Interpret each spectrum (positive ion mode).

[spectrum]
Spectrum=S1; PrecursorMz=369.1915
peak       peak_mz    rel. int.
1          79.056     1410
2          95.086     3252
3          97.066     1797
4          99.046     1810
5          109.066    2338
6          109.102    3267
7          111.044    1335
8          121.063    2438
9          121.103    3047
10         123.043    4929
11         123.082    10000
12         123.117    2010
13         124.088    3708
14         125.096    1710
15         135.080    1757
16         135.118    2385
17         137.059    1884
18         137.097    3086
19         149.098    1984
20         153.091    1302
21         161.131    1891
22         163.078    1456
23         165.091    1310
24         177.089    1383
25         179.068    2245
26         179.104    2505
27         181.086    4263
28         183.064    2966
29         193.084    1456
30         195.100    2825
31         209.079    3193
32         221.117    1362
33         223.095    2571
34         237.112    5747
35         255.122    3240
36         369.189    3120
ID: C17H30NaO7+; most likely C17H30O7 as [M+Na]+. No structure assigned. A better scan would help confirm this. Elutes at 10.8 min.
Peaks: 95.086: C7H11+; 97.066: C6H9O+; 109.066: C7H9O+; 109.102: C8H13+; 111.044: C6H7O2+; 121.063: C6H10NaO+; 123.082: C8H11O+; 123.117: C9H15+; 125.096: C8H13O+; 135.080: C9H11O+; 135.118: C10H15+; 137.059: C8H9O2+; 137.097: C9H13O+; 153.091: C9H13O2+; 165.091: C10H13O2+; 179.068: C8H12NaO3+; 179.104: C9H16NaO2+; 181.086: C10H13O3+; 193.084: C9H14NaO3+; 209.079: C9H14NaO4+; 223.095: C10H16NaO4+; 369.189: C17H30NaO7+ precursor

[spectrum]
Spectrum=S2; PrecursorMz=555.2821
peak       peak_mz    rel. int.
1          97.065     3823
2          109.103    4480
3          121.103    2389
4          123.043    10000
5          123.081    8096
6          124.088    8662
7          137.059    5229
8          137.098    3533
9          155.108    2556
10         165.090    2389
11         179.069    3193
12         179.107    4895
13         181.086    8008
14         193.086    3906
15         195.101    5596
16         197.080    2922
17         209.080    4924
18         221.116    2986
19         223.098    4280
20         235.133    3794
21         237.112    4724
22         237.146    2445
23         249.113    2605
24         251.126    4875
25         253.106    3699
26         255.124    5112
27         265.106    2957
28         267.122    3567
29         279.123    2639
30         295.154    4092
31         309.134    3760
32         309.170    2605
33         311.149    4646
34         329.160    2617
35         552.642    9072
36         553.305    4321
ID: Small ions: 109.103 C8H13+. Elutes at 10.8 min.

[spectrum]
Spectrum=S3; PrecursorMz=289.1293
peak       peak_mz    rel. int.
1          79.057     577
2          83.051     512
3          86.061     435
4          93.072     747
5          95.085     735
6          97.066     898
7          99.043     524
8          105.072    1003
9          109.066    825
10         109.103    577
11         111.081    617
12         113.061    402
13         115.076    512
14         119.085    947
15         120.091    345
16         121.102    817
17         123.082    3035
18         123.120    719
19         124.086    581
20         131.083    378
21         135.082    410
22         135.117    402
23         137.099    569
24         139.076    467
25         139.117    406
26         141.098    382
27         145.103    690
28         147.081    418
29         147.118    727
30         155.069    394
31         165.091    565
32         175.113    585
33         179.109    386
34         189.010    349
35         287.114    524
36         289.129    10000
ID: Losses from the precursor: C6H12O6 to 109.066. Small ions: 121.102 C9H13+, 113.061 C6H9O2+, 109.066 C7H9O+, 86.061 C4H8NO+. Elutes at 10.9 min.

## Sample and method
Species: Homo sapiens
Mass spectrometer: maXis
Sample metadata: material: feces (swab extract); method: C18 RP-UHPLC, positive ESI, Bruker maXis Impact HD; extract: 90% ethanol, resuspended in 50% methanol
Project: feeding study
Keywords: human, fecal, swab wash test
